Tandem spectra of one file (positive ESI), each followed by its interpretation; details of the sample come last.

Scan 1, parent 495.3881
55.0546: 1
57.0703: 31 "C4H9+"
59.0608: 2
69.0701: 3
71.0858: 28 "C5H11+"
73.0650: 7 "C4H9O+"
83.0856: 2
85.1012: 19 "C6H13+"
87.0441: 3
89.0597: 100 "C4H9O2+"
90.0630: 2
97.1012: 4 "C7H13+"
99.1168: 2
107.0702: 2
111.1168: 2
113.1321: 2
117.0909: 4 "C6H13O2+"
133.0858: 41 "C6H13O3+"
134.0891: 1
169.1949: 1
177.1120: 10 "C8H17O4+"
213.2221: 1
221.1381: 1
257.2471: 2
283.1745: 2
327.2010: 1
395.3417: 1
447.3458: 3
451.3682: 3
Annotation: [M+H]+ of C26H54O8; a weak lead is Dodecylheptaglycol, CCCCCCCCCCCCOCCOCCOCCOCCOCCOCCOCCO or something close to it. Likely class: Organooxygen compounds. RT = 4.9 min.
Ranked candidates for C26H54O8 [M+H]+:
  Dodecylheptaglycol, CCCCCCCCCCCCOCCOCCOCCOCCOCCOCCOCCO 51%
  none of these 49%

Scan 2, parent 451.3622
55.0547: 1
57.0703: 31 "C4H9+"
69.0702: 2
71.0858: 27 "C5H11+"
73.0650: 6 "C4H9O+"
83.0856: 2
85.1012: 19 "C6H13+"
87.0441: 2
89.0597: 100
90.0630: 2
97.1011: 3
99.1168: 3
107.0700: 2
111.1167: 2
113.1321: 1
117.0909: 2
133.0858: 38
134.0892: 1
169.1948: 1
177.1120: 8
195.1227: 2
239.1488: 2
257.2473: 2
283.1741: 2
407.3368: 3
447.3466: 2
Annotation: [M+H]+ of C24H50O7; a weak lead is Hexaethylene glycol monododecyl ether, CCCCCCCCCCCCOCCOCCOCCOCCOCCOCCO or something close to it. Likely class: Organooxygen compounds. RT = 4.9 min.
Ranked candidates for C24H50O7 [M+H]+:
  Hexaethylene glycol monododecyl ether, CCCCCCCCCCCCOCCOCCOCCOCCOCCOCCO 56%
  none of these 44%

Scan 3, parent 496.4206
55.0547: 4 "C4H7+"
57.0451: 9
57.0703: 27 "C4H9+"
59.0608: 85
67.0545: 10 "C5H7+"
69.0702: 7 "C5H9+"
71.0858: 27 "C5H11+"
73.0650: 6 "C4H9O+"
74.0716: 8
79.0544: 12 "C6H7+"
81.0699: 11 "C6H9+"
85.1012: 18 "C6H13+"
89.0597: 100
91.0541: 14 "C7H7+"
93.0698: 11 "C7H9+"
95.0854: 8 "C7H11+"
105.0697: 7 "C8H9+"
107.0856: 5 "C8H11+"
117.0698: 5 "C9H9+"
119.0856: 6 "C9H11+"
131.0854: 7 "C10H11+"
133.0858: 63
134.0890: 5
145.1011: 5 "C11H13+"
177.1119: 18
257.2479: 8 "C16H33O2+"
283.1745: 14 "C12H27O7+"
395.3420: 64
396.3457: 48 "C24H46NO3+"
397.3494: 5
447.3484: 4
451.3773: 78
452.3823: 60
453.3847: 5
492.4024: 4
496.4266: 17 "C26H58NO7+ (precursor)"
Annotation: Ion formula probably C26H58NO7+. Likely class: Organooxygen compounds. This scan alone may not settle the call. RT = 4.9 min

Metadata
Source given for the study: environmental samples
MS platform: Q Exactive
Preparation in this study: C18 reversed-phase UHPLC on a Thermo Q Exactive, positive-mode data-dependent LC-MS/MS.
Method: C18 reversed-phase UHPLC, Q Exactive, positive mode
Dataset: EMP 500 Metabolomics
